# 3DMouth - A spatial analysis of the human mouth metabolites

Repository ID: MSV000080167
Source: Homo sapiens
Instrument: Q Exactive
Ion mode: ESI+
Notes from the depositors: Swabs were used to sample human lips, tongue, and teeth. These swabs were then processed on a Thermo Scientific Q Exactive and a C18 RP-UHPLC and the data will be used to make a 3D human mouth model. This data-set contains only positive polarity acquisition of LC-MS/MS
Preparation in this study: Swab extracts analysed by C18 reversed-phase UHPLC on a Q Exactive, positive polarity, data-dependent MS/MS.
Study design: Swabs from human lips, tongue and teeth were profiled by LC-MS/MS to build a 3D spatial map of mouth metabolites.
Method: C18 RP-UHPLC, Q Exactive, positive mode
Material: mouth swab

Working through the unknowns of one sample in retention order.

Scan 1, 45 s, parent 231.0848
84.045	2	C4H6NO+ loss of C5H6N3NaO
84.081	40	C5H10N+ loss of C4H2N3NaO2
85.029	10	C4H5O2+ loss of C5H7N4Na
85.085	3
110.072	16	C5H8N3+ loss of C4H4NNaO2
114.092	8	C6H12NO+ loss of C3N3NaO
116.071	3	C5H10NO2+ loss of C4H2N3Na
120.081	18	C8H10N+ loss of CH2N3NaO2
121.084	3
127.088	2
129.102	3
130.086	10
155.084	3
158.120	2
171.065	3	C7H8N4Na+ loss of C2H4O2
173.083	4
207.111	2
212.121	2
214.058	7	C9H9N3NaO2+ loss of NH3
231.085	100	precursor
Which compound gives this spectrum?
C9H12N4NaO2+; most likely C9H12N4O2 as [M+Na]+. No structure assigned. This scan alone may not settle the call.

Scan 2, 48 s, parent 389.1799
83.050	7	C5H7O+
84.045	4	C4H6NO+
110.072	6	C5H8N3+
111.044	14	C6H7O2+
129.055	7	C6H9O3+
149.023	100	C8H5O3+
155.070	95
156.074	11
167.034	10
173.081	31
192.077	9	C9H10N3O2+ loss of C8H16NNaO3
209.103	4	C9H13N4O2+ loss of C8H13NaO3
217.107	18
345.154	5	C15H22N4NaO4+ loss of C2H4O
389.180	39	precursor
Annotation?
[M+Na]+ of C17H26N4O5; a weak lead is NCC(=O)N1CCCC1C(=O)N1CCCC1C(=O)N1CCCC1C(=O)O or something close to it. Another ion of the same compound would help confirm this.

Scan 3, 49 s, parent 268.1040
94.066	13	C6H8N+ loss of C4H6N4O4
110.097	4	C7H12N+ loss of C3H2N4O4
114.092	10	C6H12NO+ loss of C4H2N4O3
136.062	100	C5H6N5+ protonated adenine
137.066	6
138.091	21	C8H12NO+ loss of C2H2N4O3
156.175	10
268.104	8	precursor
Which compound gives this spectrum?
[M+H]+ of C10H13N5O4, probably Adenosine, Nc1ncnc2c1ncn2C1OC(CO)C(O)C1O. Class: Purine nucleosides.
Structure candidates for C10H13N5O4 [M+H]+, most likely first: 83% Adenosine, Nc1ncnc2c1ncn2C1OC(CO)C(O)C1O; 17% something else

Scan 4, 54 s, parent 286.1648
84.082	6	C5H10N+
100.077	7	C5H10NO+ loss of C9H14O4
112.077	20
114.092	100	C6H12NO+ loss of C8H12O4
115.096	5
155.072	12
156.103	7	C8H14NO2+ loss of C6H10O3
156.175	32	C10H22N+ loss of C4H2O5
158.119	4	C8H16NO2+ loss of C6H8O3
208.885	4
226.896	5
242.982	5
245.984	4
260.993	5
263.908	6
264.878	5
267.174	12
286.169	19	precursor
What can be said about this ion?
Tentative composition C14H24NO5+. Another ion of the same compound would help confirm this.

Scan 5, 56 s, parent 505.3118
114.092	42	C6H12NO+
155.070	29
158.117	100	C8H16NO2+
159.121	10
173.081	10
261.133	17	C12H21O6+
505.311	33	precursor
What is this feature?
Tentative composition C24H45N2O9+.

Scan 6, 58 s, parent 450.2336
83.050	4	C5H7O+
111.044	12	C6H7O2+
127.088	4
155.070	100
156.076	12
173.081	22
180.059	31
181.063	4
217.107	18
389.180	10	C18H29O9+ loss of C2H7NO
433.207	78	C20H33O10+ loss of NH3
434.210	22
Best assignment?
Tentatively 1,4,7,14,17,20-hexaoxacyclohexacosane-8,13,21,26-tetrone, O=C1CCCCC(=O)OCCOCCOC(=O)CCCCC(=O)OCCOCCO1 (C20H32O10, [M+NH4]+).
Structure candidates for C20H32O10 [M+NH4]+, most likely first: 52% 1,4,7,14,17,20-hexaoxacyclohexacosane-8,13,21,26-tetrone, O=C1CCCCC(=O)OCCOCCOC(=O)CCCCC(=O)OCCOCCO1; 48% something else

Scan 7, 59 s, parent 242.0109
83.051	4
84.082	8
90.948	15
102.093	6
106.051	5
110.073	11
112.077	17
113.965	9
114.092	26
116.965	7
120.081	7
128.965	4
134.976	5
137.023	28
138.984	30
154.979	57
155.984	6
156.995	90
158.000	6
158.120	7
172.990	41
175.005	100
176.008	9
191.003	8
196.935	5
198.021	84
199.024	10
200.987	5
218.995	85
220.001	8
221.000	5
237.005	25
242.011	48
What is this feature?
Likely iron adduct ion: FeC8H12NO4+.

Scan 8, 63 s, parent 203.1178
101.060	2
111.044	2
114.092	3	C6H12NO+ loss of C6H3N
118.065	1	C8H8N+ loss of C4H7NO
129.055	2
138.055	2
144.069	1
144.083	3
146.060	17	C9H8NO+ loss of C3H7N
159.092	13	C10H11N2+ loss of C2H4O
160.096	1
188.070	25
203.118	100	precursor
What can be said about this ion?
Composition C12H15N2O+; not identified further. This scan alone may not settle the call.

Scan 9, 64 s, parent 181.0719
90.948	1
111.968	1
113.964	15
124.051	25	C5H6N3O+ loss of C2H3NO
125.054	1
131.974	9
136.076	1
141.959	3
142.061	10	C5H8N3O2+ loss of C2HN
149.071	2
159.969	4
181.072	100	precursor
Which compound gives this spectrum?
[M+H]+ of C7H8N4O2, probably Theophylline, Cn1c(=O)c2[nH]cnc2n(C)c1=O. Class: Imidazopyrimidines.
Structure candidates for C7H8N4O2 [M+H]+, most likely first: 84% Theophylline, Cn1c(=O)c2[nH]cnc2n(C)c1=O; 7% Paraxanthine, Cn1c(O)nc2ncn(C)c2c1=O; 9% something else

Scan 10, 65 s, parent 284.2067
89.060	66	C4H9O2+ loss of C8H21NO4
114.092	13
133.086	61	C6H13O3+ loss of C6H17NO3
151.098	6
158.119	5
170.154	8	C10H20NO+ loss of C2H10O5
177.112	9
239.149	100	C10H23O6+ loss of C2H7N
240.152	14
Which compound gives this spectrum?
Tentatively 3,6,9,12,15-Pentaoxaheptadecan-1-ol, CCOCCOCCOCCOCCOCCO (C12H26O6, [M+NH4]+).
Structure candidates for C12H26O6 [M+NH4]+, most likely first: 54% 3,6,9,12,15-Pentaoxaheptadecan-1-ol, CCOCCOCCOCCOCCOCCO; 46% something else

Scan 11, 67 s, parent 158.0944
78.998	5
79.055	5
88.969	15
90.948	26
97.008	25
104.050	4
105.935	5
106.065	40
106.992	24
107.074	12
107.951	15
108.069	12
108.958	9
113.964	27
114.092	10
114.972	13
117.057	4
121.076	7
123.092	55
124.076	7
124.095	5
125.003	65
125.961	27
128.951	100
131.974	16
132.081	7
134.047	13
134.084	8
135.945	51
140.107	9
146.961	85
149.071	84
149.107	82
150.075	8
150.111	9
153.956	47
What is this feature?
By mass alone: 132.081 C9H10N+, 106.065 C7H8N+, 79.055 C6H7+.

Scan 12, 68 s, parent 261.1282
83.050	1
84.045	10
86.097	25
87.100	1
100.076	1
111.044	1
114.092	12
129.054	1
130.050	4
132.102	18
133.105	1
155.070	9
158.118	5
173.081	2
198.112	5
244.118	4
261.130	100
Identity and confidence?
Tentative formulas, best first: C11H21N2O3S+, score 0.22. By mass alone: 130.050 C5H8NO3+, 86.097 C5H12N+, 84.045 C4H6NO+. Often a marker: 86.097 (leucine or isoleucine immonium), 84.045 (glutamate or glutamine fragment); isomers are possible.

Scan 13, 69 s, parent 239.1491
89.060	100	C4H9O2+ (piece *CCOCCO)
90.064	5
133.086	41	C6H13O3+ (piece *CCOCCOCCO)
149.071	13
239.150	7	precursor
Which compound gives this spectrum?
[M+H]+ of C10H22O6, probably pentaethylene glycol, OCCOCCOCCOCCOCCO. Class: Organooxygen compounds.
Structure candidates for C10H22O6 [M+H]+, most likely first: 88% pentaethylene glycol, OCCOCCOCCOCCOCCO; 12% something else

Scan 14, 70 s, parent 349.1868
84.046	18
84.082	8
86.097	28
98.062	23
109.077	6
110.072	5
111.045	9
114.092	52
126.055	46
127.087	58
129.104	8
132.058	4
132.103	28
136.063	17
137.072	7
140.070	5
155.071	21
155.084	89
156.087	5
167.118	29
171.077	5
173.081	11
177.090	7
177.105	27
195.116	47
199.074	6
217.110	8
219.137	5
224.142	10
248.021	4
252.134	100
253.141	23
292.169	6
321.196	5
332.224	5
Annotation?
By mass alone: 129.104 C6H13N2O+, 111.045 C6H7O2+, 109.077 C6H9N2+, 86.097 C5H12N+, 84.082 C5H10N+. Often a marker: 86.097 (leucine or isoleucine immonium); isomers are possible.

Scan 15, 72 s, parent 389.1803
83.050	8	C5H7O+
111.044	15	C6H7O2+
127.076	5	C7H11O2+
129.055	6	C6H9O3+
149.023	100	C8H5O3+
155.070	94
156.073	10
167.034	10	C8H7O4+
173.081	29
217.107	18
261.133	4	C12H21O6+ loss of C6H8O3
345.154	4	C16H25O8+ loss of C2H4O
389.180	37	precursor
Which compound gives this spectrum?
Tentatively 1,4,7,14,17-pentaoxacyclotricosane-8,13,18,23-tetrone, O=C1CCCCC(=O)OCCOC(=O)CCCCC(=O)OCCOCCO1 (C18H28O9, [M+H]+).
Structure candidates for C18H28O9 [M+H]+, most likely first: 65% 1,4,7,14,17-pentaoxacyclotricosane-8,13,18,23-tetrone, O=C1CCCCC(=O)OCCOC(=O)CCCCC(=O)OCCOCCO1; 35% something else

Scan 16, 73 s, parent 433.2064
83.050	7	C5H7O+
111.044	15	C6H7O2+
127.075	5	C7H11O2+
129.055	4	C6H9O3+
155.070	100
156.074	11
173.081	22
217.107	16
389.180	8	C18H29O9+ loss of C2H4O
433.206	33	precursor
Best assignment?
Tentatively 1,4,7,14,17,20-hexaoxacyclohexacosane-8,13,21,26-tetrone, O=C1CCCCC(=O)OCCOCCOC(=O)CCCCC(=O)OCCOCCO1 (C20H32O10, [M+H]+). Class: Carboxylic acids and derivatives.
Structure candidates for C20H32O10 [M+H]+, most likely first: 67% 1,4,7,14,17,20-hexaoxacyclohexacosane-8,13,21,26-tetrone, O=C1CCCCC(=O)OCCOCCOC(=O)CCCCC(=O)OCCOCCO1; 33% something else
